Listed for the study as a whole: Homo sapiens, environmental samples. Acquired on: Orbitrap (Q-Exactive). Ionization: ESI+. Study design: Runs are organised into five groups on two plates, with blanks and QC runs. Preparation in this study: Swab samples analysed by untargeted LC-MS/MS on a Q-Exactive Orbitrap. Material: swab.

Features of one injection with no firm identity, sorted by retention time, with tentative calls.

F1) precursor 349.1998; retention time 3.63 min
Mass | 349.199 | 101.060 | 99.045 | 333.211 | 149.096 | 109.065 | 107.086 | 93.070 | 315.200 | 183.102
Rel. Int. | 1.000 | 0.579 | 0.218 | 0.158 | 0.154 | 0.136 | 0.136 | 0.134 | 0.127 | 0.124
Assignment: Tentative formulas, best first: C20H29O5+ (85% of fragment height). Assuming C20H29O5+: main product ions: 183.102 C10H15O3+, 149.096 C10H13O+, 109.065 C7H9O+, 107.086 C8H11+, 101.060 C5H9O2+, 99.045 C5H7O2+, 93.070 C7H9+. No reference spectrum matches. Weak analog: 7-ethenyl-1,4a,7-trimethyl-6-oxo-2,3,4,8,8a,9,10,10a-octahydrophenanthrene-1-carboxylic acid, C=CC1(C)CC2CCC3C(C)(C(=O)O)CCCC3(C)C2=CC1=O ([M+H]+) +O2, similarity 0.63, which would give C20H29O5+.

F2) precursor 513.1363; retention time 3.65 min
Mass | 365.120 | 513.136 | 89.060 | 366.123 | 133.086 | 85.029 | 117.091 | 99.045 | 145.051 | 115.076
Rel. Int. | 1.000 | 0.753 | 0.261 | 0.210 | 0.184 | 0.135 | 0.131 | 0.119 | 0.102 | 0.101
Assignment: Small ions: 117.091 C6H13O2+, 115.076 C6H11O2+, 99.045 C5H7O2+, 89.060 C4H9O2+, 85.029 C4H5O2+. Tentative formulas, best first: C24H26NaO11+ (92% of fragment height). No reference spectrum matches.

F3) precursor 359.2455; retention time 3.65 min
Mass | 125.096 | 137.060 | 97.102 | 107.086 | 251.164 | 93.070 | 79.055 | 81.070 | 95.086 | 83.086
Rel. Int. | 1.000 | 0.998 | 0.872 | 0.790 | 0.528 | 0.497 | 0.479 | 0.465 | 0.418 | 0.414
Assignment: Small ions: 125.096 C8H13O+, 107.086 C8H11+, 97.102 C7H13+, 95.086 C7H11+, 93.070 C7H9+, 83.086 C6H11+, 81.070 C6H9+, 79.055 C6H7+. Formula: undetermined. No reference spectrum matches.

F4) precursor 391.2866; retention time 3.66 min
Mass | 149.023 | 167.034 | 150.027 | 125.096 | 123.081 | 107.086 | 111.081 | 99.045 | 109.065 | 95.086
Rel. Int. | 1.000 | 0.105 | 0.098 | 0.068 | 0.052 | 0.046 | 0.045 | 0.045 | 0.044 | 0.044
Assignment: Small ions: 125.096 C8H13O+, 123.081 C8H11O+. Tentative formulas, best first: C21H43O4S+ (87% of fragment height). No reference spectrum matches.

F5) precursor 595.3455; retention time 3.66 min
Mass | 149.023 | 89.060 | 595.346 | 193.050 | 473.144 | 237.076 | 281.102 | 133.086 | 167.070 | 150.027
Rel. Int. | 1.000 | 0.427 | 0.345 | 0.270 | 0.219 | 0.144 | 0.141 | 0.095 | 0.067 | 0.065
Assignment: Small ions: 89.060 C4H9O2+. Tentative formulas, best first: C30H52NaO10+ (82% of fragment height); C32H51O10+ (82% of fragment height). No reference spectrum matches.

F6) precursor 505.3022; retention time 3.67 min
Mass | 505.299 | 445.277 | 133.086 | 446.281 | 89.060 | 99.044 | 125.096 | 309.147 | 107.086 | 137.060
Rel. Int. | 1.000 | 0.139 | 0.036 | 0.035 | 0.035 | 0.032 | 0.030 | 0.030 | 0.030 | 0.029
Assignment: Small ions: 125.096 C8H13O+, 107.086 C8H11+, 99.044 C5H7O2+, 89.060 C4H9O2+. Formula: undetermined. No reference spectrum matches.

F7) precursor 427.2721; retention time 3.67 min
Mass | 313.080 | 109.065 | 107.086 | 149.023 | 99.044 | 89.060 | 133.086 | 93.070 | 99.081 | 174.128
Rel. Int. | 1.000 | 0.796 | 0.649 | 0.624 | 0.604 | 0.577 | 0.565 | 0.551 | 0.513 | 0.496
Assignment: Small ions: 174.128 C12H16N+, 109.065 C7H9O+, 107.086 C8H11+, 99.081 C6H11O+, 99.044 C5H7O2+, 93.070 C7H9+, 89.060 C4H9O2+. Formula: undetermined. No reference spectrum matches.

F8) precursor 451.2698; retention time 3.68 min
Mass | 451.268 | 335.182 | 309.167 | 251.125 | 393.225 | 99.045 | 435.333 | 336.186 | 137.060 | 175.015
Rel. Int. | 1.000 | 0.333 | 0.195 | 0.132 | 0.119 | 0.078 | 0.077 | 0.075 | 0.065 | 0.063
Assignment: Small ions: 99.045 C5H7O2+. Formula: undetermined. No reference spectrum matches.
